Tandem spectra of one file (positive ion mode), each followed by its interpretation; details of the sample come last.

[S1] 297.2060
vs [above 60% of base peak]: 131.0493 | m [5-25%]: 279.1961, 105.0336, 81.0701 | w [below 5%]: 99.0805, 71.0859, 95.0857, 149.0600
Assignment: Ion formula probably C17H29O4+. Retention time: 4.3 min.
Peaks: 279.1961: C17H27O3+ loss of H2O | 149.0600: C9H9O2+ loss of C8H20O2 | 131.0493: C9H7O+ loss of C8H22O3 | 105.0336: C7H5O+ loss of C10H24O3 | 99.0805: C6H11O+ loss of C11H18O3 | 95.0857: C7H11+ | 81.0701: C6H9+ | 71.0859: C5H11+

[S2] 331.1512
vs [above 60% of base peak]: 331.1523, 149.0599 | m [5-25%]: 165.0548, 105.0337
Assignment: C17H24NaO5+; most likely C17H24O5 as [M+Na]+. No structure assigned. This scan alone may not settle the call. Retention time: 4.3 min.
Peaks: 331.1523: C17H24NaO5+ precursor | 165.0548: C9H9O3+ loss of C8H15NaO2 | 149.0599: C9H9O2+ loss of C8H15NaO3 | 105.0337: C7H5O+

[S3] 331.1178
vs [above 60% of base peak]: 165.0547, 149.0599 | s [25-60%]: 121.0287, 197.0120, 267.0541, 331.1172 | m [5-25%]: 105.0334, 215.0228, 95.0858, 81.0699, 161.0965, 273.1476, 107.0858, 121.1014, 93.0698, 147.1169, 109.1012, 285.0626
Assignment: Ion formula probably C18H19O6+. Retention time: 4.2 min.
Peaks: 331.1172: C18H19O6+ precursor | 165.0547: C9H9O3+ loss of C9H10O3 | 161.0965: C11H13O+ loss of C7H6O5 | 149.0599: C9H9O2+ loss of C9H10O4 | 147.1169: C11H15+ loss of C7H4O6 | 121.1014: C9H13+ | 121.0287: C7H5O2+ | 109.1012: C8H13+ | 107.0858: C8H11+ | 105.0334: C7H5O+ | 95.0858: C7H11+ | 93.0698: C7H9+ | 81.0699: C6H9+
Chance of each structure for C18H18O6 [M+H]+: O=C(OCCOCCOC(=O)c1ccc(O)cc1)c1ccccc1 (in silico) 0.09 | O=C(OCCOCCOC(=O)c1ccccc1O)c1ccccc1 (in silico) 0.08 | other 0.83

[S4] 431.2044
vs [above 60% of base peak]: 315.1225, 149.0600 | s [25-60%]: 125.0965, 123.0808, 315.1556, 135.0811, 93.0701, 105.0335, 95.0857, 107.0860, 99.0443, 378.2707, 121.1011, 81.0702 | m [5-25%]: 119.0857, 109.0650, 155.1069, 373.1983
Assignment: Ion formula probably C22H32NaO7+. Retention time: 4.2 min.
Peaks: 373.1983: C20H30NaO5+ loss of C2H2O2 | 155.1069: C9H15O2+ | 149.0600: C9H9O2+ | 135.0811: C9H11O+ | 125.0965: C8H13O+ | 123.0808: C8H11O+ | 121.1011: C9H13+ | 119.0857: C9H11+ | 109.0650: C7H9O+ | 107.0860: C8H11+ | 105.0335: C7H5O+ | 99.0443: C5H7O2+ | 95.0857: C7H11+ | 93.0701: C7H9+ | 81.0702: C6H9+

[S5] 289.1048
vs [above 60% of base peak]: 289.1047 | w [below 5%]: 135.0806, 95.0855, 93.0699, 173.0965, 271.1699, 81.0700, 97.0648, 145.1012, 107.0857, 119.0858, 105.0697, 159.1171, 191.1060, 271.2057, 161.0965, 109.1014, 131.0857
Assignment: C14H18NaO5+; most likely C14H18O5 as [M+Na]+. No structure assigned. Retention time: 4.5 min.
Peaks: 289.1047: C14H18NaO5+ precursor | 191.1060: C12H15O2+ loss of C2H3NaO3 | 173.0965: C12H13O+ loss of C2H5NaO4 | 161.0965: C11H13O+ loss of C3H5NaO4 | 159.1171: C12H15+ loss of C2H3NaO5 | 145.1012: C11H13+ loss of C3H5NaO5 | 135.0806: C9H11O+ loss of C5H7NaO4 | 131.0857: C10H11+ loss of C4H7NaO5 | 119.0858: C9H11+ loss of C5H7NaO5 | 109.1014: C8H13+ loss of C6H5NaO5 | 107.0857: C8H11+ loss of C6H7NaO5 | 105.0697: C8H9+ loss of C6H9NaO5 | 97.0648: C6H9O+ loss of C8H9NaO4 | 95.0855: C7H11+ loss of C7H7NaO5 | 93.0699: C7H9+ loss of C7H9NaO5 | 81.0700: C6H9+

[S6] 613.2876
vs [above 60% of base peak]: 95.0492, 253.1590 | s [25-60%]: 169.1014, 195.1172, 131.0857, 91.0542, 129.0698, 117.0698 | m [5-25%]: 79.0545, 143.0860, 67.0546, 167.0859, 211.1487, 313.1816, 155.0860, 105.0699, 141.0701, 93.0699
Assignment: Low-mass fragments fit 169.1014 C13H13+, 155.0860 C12H11+, 143.0860 C11H11+, 141.0701 C11H9+, 131.0857 C10H11+, 129.0698 C10H9+, 117.0698 C9H9+, 105.0699 C8H9+, 95.0492 C6H7O+, 93.0699 C7H9+, 91.0542 C7H7+, 79.0545 C6H7+, 67.0546 C5H7+. Commonly read as 91.0542 (benzyl or tropylium), though other structures fit. Tentative formulas, best first: C30H45O13+ (96% of fragment height). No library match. Retention time: 4.4 min.

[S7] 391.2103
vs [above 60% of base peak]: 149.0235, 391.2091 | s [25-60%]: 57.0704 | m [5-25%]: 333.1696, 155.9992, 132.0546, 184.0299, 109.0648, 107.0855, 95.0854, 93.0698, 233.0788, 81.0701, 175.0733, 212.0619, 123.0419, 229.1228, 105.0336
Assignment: Low-mass fragments fit 109.0648 C7H9O+, 107.0855 C8H11+, 95.0854 C7H11+, 93.0698 C7H9+, 81.0701 C6H9+, 57.0704 C4H9+. Formula: undetermined. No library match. Retention time: 4.4 min.

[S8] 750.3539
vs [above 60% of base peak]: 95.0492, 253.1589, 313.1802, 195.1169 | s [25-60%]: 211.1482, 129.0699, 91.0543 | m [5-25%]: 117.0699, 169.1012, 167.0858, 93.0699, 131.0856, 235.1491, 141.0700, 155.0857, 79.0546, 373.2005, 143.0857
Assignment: C34H56NO17+; most likely C34H52O17 as [M+NH4]+. No structure assigned. Retention time: 4.4 min.
Peaks: 373.2005: C22H29O5+ | 313.1802: C20H25O3+ | 253.1589: C18H21O+ | 235.1491: C18H19+ | 211.1482: C16H19+ | 195.1169: C15H15+ | 169.1012: C13H13+ | 167.0858: C13H11+ | 155.0857: C12H11+ | 143.0857: C11H11+ | 141.0700: C11H9+ | 131.0856: C10H11+ | 129.0699: C10H9+ | 117.0699: C9H9+ | 95.0492: C6H7O+ | 93.0699: C7H9+ | 91.0543: C7H7+ | 79.0546: C6H7+

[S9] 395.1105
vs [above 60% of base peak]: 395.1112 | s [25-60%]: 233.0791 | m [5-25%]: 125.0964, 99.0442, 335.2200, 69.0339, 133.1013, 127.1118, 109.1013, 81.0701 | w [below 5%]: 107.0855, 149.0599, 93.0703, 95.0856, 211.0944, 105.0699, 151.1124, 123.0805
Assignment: C20H20NaO7+; most likely C20H20O7 as [M+Na]+. No structure assigned. Retention time: 4.3 min.
Peaks: 395.1112: C20H20NaO7+ precursor | 233.0791: C11H14NaO4+ loss of C9H6O3 | 151.1124: C10H15O+ | 149.0599: C9H9O2+ | 133.1013: C10H13+ | 127.1118: C8H15O+ | 125.0964: C8H13O+ | 123.0805: C8H11O+ | 109.1013: C8H13+ | 107.0855: C8H11+ | 105.0699: C8H9+ | 99.0442: C5H7O2+ | 95.0856: C7H11+ | 93.0703: C7H9+ | 81.0701: C6H9+ | 69.0339: C4H5O+

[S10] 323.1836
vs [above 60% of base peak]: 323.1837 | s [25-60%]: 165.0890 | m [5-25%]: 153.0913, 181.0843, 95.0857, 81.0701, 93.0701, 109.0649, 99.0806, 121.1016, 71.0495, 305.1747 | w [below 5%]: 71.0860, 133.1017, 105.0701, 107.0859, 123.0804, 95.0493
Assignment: Low-mass fragments fit 153.0913 C9H13O2+, 133.1017 C10H13+, 123.0804 C8H11O+, 121.1016 C9H13+, 109.0649 C7H9O+, 107.0859 C8H11+, 105.0701 C8H9+, 99.0806 C6H11O+, 95.0857 C7H11+, 95.0493 C6H7O+, 93.0701 C7H9+, 81.0701 C6H9+, 71.0860 C5H11+, 71.0495 C4H7O+. Tentative formulas, best first: C16H28NaO5+ (92% of fragment height). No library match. Retention time: 4.3 min.

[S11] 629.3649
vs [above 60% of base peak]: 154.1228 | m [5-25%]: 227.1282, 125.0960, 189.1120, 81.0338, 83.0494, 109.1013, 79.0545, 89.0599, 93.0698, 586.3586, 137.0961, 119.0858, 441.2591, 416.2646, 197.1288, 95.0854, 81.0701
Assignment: C31H53N2O11+; most likely C31H52N2O11 as [M+H]+. No structure assigned. Retention time: 4.3 min.
Peaks: 586.3586: C30H52NO10+ loss of HNCO | 441.2591: C22H37N2O7+ loss of C9H16O4 | 416.2646: C21H38NO7+ | 227.1282: C12H19O4+ | 197.1288: C10H17N2O2+ | 189.1120: C9H17O4+ | 154.1228: C9H16NO+ | 137.0961: C9H13O+ | 125.0960: C8H13O+ | 119.0858: C9H11+ | 109.1013: C8H13+ | 95.0854: C7H11+ | 93.0698: C7H9+ | 89.0599: C4H9O2+ | 83.0494: C5H7O+ | 81.0701: C6H9+ | 81.0338: C5H5O+ | 79.0545: C6H7+

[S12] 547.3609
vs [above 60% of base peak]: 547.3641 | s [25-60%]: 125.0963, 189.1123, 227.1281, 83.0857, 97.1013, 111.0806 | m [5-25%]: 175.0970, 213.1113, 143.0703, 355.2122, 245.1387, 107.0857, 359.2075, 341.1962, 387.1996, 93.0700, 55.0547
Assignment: Low-mass fragments fit 143.0703 C7H11O3+, 125.0963 C8H13O+, 111.0806 C7H11O+, 107.0857 C8H11+, 97.1013 C7H13+, 93.0700 C7H9+, 83.0857 C6H11+, 55.0547 C4H7+. Tentative formulas, best first: C30H52NaO7+ (87% of fragment height). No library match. Retention time: 4.3 min.

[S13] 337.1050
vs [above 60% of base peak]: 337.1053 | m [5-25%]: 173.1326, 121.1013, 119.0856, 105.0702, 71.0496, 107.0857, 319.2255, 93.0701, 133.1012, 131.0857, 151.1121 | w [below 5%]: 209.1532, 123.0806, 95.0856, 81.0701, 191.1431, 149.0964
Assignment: Ion formula probably C18H18NaO5+. This scan alone may not settle the call. Retention time: 4.2 min.
Peaks: 337.1053: C18H18NaO5+ precursor | 151.1121: C10H15O+ loss of C8H3NaO4 | 149.0964: C10H13O+ loss of C8H5NaO4 | 133.1012: C10H13+ | 131.0857: C10H11+ | 123.0806: C8H11O+ | 121.1013: C9H13+ | 119.0856: C9H11+ | 107.0857: C8H11+ | 105.0702: C8H9+ | 95.0856: C7H11+ | 93.0701: C7H9+ | 81.0701: C6H9+ | 71.0496: C4H7O+

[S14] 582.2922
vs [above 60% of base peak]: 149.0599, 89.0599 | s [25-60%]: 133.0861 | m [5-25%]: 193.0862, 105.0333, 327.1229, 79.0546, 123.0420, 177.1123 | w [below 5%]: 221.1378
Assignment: Ion formula probably C29H44NO11+. Retention time: 4.4 min.
Peaks: 221.1378: C10H21O5+ | 193.0862: C11H13O3+ | 177.1123: C8H17O4+ | 149.0599: C9H9O2+ | 133.0861: C6H13O3+ | 105.0333: C7H5O+ | 89.0599: C4H9O2+ | 79.0546: C6H7+

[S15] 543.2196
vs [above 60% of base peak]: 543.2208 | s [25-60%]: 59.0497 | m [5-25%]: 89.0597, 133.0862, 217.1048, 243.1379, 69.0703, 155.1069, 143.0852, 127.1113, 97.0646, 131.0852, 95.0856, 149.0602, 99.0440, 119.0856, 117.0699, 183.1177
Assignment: Ion formula probably C27H36NaO10+. This scan alone may not settle the call. Retention time: 4.4 min.
Peaks: 543.2208: C27H36NaO10+ precursor | 243.1379: C16H19O2+ | 217.1048: C8H18NaO5+ | 183.1177: C14H15+ | 155.1069: C9H15O2+ | 149.0602: C9H9O2+ | 143.0852: C11H11+ | 133.0862: C6H13O3+ | 131.0852: C10H11+ | 127.1113: C8H15O+ | 119.0856: C9H11+ | 117.0699: C9H9+ | 99.0440: C5H7O2+ | 97.0646: C6H9O+ | 95.0856: C7H11+ | 89.0597: C4H9O2+ | 69.0703: C5H9+ | 59.0497: C3H7O+

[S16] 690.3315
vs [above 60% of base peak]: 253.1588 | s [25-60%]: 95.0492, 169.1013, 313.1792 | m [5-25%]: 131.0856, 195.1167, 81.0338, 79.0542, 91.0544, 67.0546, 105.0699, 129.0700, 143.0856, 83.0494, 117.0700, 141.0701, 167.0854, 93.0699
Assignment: C32H52NO15+; most likely C32H48O15 as [M+NH4]+. No structure assigned. Retention time: 4.4 min.
Peaks: 313.1792: C20H25O3+ | 253.1588: C18H21O+ | 195.1167: C15H15+ | 169.1013: C13H13+ | 167.0854: C13H11+ | 143.0856: C11H11+ | 141.0701: C11H9+ | 131.0856: C10H11+ | 129.0700: C10H9+ | 117.0700: C9H9+ | 105.0699: C8H9+ | 95.0492: C6H7O+ | 93.0699: C7H9+ | 91.0544: C7H7+ | 83.0494: C5H7O+ | 81.0338: C5H5O+ | 79.0542: C6H7+ | 67.0546: C5H7+

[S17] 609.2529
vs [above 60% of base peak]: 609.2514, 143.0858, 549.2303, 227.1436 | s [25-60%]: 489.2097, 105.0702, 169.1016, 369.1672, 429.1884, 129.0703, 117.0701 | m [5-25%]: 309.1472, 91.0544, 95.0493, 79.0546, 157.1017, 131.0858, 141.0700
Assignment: C28H42NaO13+; most likely C28H42O13 as [M+Na]+. No structure assigned. Retention time: 4.3 min.
Peaks: 609.2514: C28H42NaO13+ precursor | 549.2303: C26H38NaO11+ loss of C2H4O2 | 489.2097: C24H34NaO9+ loss of C4H8O4 | 429.1884: C22H30NaO7+ loss of C6H12O6 | 369.1672: C20H26NaO5+ | 309.1472: C18H22NaO3+ | 227.1436: C16H19O+ | 169.1016: C13H13+ | 157.1017: C12H13+ | 143.0858: C11H11+ | 141.0700: C11H9+ | 131.0858: C10H11+ | 129.0703: C10H9+ | 117.0701: C9H9+ | 105.0702: C8H9+ | 95.0493: C6H7O+ | 91.0544: C7H7+ | 79.0546: C6H7+

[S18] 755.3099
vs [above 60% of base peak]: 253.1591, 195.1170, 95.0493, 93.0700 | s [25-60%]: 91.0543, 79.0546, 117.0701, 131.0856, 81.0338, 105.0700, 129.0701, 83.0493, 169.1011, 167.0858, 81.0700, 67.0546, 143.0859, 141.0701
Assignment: Ion formula probably C34H52NaO17+. This ion alone may not settle the call. Retention time: 4.4 min.
Peaks: 253.1591: C18H21O+ | 195.1170: C15H15+ | 169.1011: C13H13+ | 167.0858: C13H11+ | 143.0859: C11H11+ | 141.0701: C11H9+ | 131.0856: C10H11+ | 129.0701: C10H9+ | 117.0701: C9H9+ | 105.0700: C8H9+ | 95.0493: C6H7O+ | 93.0700: C7H9+ | 91.0543: C7H7+ | 83.0493: C5H7O+ | 81.0700: C6H9+ | 81.0338: C5H5O+ | 79.0546: C6H7+ | 67.0546: C5H7+

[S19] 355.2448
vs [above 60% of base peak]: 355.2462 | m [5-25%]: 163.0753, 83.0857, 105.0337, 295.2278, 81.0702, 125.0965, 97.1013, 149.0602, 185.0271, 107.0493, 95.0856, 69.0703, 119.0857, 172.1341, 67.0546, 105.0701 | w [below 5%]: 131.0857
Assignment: Low-mass fragments fit 131.0857 C10H11+, 125.0965 C8H13O+, 119.0857 C9H11+, 107.0493 C7H7O+, 105.0701 C8H9+, 97.1013 C7H13+, 95.0856 C7H11+, 83.0857 C6H11+, 81.0702 C6H9+, 69.0703 C5H9+, 67.0546 C5H7+. Formula: undetermined. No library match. Retention time: 4.4 min.

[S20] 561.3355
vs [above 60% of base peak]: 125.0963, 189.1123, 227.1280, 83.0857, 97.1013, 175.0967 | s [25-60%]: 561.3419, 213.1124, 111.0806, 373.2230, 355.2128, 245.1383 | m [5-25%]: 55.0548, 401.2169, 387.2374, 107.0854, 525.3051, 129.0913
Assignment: Low-mass fragments fit 129.0913 C7H13O2+, 125.0963 C8H13O+, 111.0806 C7H11O+, 107.0854 C8H11+, 97.1013 C7H13+, 83.0857 C6H11+, 55.0548 C4H7+. Formula: undetermined. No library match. Retention time: 4.5 min.

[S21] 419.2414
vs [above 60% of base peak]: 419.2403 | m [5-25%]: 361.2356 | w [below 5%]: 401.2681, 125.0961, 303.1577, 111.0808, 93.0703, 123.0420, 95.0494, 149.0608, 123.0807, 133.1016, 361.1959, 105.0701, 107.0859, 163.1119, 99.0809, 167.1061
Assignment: C22H36NaO6+; most likely C22H36O6 as [M+Na]+. No structure assigned. Retention time: 4.2 min.
Peaks: 419.2403: C22H36NaO6+ precursor | 361.2356: C20H34NaO4+ loss of C2H2O2 | 303.1577: C16H24NaO4+ loss of C6H12O2 | 167.1061: C10H15O2+ | 163.1119: C11H15O+ | 149.0608: C9H9O2+ | 133.1016: C10H13+ | 125.0961: C8H13O+ | 123.0807: C8H11O+ | 123.0420: C5H8NaO2+ | 111.0808: C7H11O+ | 107.0859: C8H11+ | 105.0701: C8H9+ | 99.0809: C6H11O+ | 95.0494: C6H7O+ | 93.0703: C7H9+
Chance of each structure for C22H36O6 [M+Na]+: 10-Hydroxy-18-methoxybetaenone, CCC(C)C1C(C)(O)C(=O)C2(O)CC(C)(O)CC(C)C2C1(C)C(=O)C=COC 0.07 | CCC1OC(=O)C(C)C(O)C(C)C2OC3(OC1(C)C=C3C)C(C)CC2(C)OC 0.06 | other 0.87

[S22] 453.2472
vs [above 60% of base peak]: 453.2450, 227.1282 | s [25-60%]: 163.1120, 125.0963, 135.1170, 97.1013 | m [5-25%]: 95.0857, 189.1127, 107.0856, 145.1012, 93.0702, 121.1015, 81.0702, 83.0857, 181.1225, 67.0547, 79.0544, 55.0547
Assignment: Possibly a dimer of the ion at 227.1282. Low-mass fragments fit 163.1120 C11H15O+, 145.1012 C11H13+, 135.1170 C10H15+, 125.0963 C8H13O+, 121.1015 C9H13+, 107.0856 C8H11+, 97.1013 C7H13+, 95.0857 C7H11+, 93.0702 C7H9+, 83.0857 C6H11+, 81.0702 C6H9+, 79.0544 C6H7+, 67.0547 C5H7+, 55.0547 C4H7+. Tentative formulas, best first: C24H37O8+ (100% of fragment height). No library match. Retention time: 4.3 min.

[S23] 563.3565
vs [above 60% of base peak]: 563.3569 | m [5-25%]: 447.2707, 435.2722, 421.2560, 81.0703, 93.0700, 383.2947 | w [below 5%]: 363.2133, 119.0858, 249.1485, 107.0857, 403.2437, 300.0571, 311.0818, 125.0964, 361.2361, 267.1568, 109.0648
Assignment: C30H52NaO8+; most likely C30H52O8 as [M+Na]+. No structure assigned. This scan alone may not settle the call. Retention time: 4.4 min.
Peaks: 563.3569: C30H52NaO8+ precursor | 447.2707: C24H40NaO6+ loss of C6H12O2 | 435.2722: C23H40NaO6+ loss of C7H12O2 | 421.2560: C22H38NaO6+ loss of C8H14O2 | 363.2133: C19H32NaO5+ | 361.2361: C20H34NaO4+ | 267.1568: C13H24NaO4+ | 249.1485: C15H21O3+ | 125.0964: C8H13O+ | 119.0858: C9H11+ | 109.0648: C7H9O+ | 107.0857: C8H11+ | 93.0700: C7H9+ | 81.0703: C6H9+
Chance of each structure for C30H52O8 [M+Na]+: CC(C)(O)C=CCC(C)(O)C1CCC(C)(C2CCC(C3(C)CCC(C(C)(O)CC=CC(C)(C)OO)O3)O2)O1 0.17 | other 0.83

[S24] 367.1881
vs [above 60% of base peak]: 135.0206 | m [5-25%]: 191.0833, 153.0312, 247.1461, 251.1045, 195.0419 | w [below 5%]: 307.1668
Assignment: Ion formula probably C18H32KO5+. This ion alone may not settle the call. Retention time: 4.5 min.
Peaks: 307.1668: C16H28KO3+ loss of C2H4O2 | 251.1045: C12H20KO3+ loss of C6H12O2 | 247.1461: C14H24KO+ loss of C4H8O4 | 195.0419: C8H12KO3+ loss of C10H20O2 | 191.0833: C10H16KO+ loss of C8H16O4 | 153.0312: C6H10KO2+ | 135.0206: C6H8KO+

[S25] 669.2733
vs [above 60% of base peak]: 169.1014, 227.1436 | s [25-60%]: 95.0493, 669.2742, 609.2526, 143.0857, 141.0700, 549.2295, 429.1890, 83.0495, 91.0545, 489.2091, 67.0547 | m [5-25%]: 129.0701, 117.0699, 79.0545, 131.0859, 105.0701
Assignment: C30H46NaO15+; most likely C30H46O15 as [M+Na]+. No structure assigned. This ion alone may not settle the call. Retention time: 4.3 min.
Peaks: 669.2742: C30H46NaO15+ precursor | 609.2526: C28H42NaO13+ loss of C2H4O2 | 549.2295: C26H38NaO11+ loss of C4H8O4 | 489.2091: C24H34NaO9+ loss of C6H12O6 | 429.1890: C22H30NaO7+ | 227.1436: C16H19O+ | 169.1014: C13H13+ | 143.0857: C11H11+ | 141.0700: C11H9+ | 131.0859: C10H11+ | 129.0701: C10H9+ | 117.0699: C9H9+ | 105.0701: C8H9+ | 95.0493: C6H7O+ | 91.0545: C7H7+ | 83.0495: C5H7O+ | 79.0545: C6H7+ | 67.0547: C5H7+

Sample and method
Sample origin: Homo sapiens
Instrument: Q Exactive
Treatment: bacteriophage therapy with antibiotics
Clinical group: Staphylococcus aureus device infection
Extract: methanol-water (4:1)
Material: saliva swab
Method: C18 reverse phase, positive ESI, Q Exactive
Time: day 35
Data set: Bacteriophage
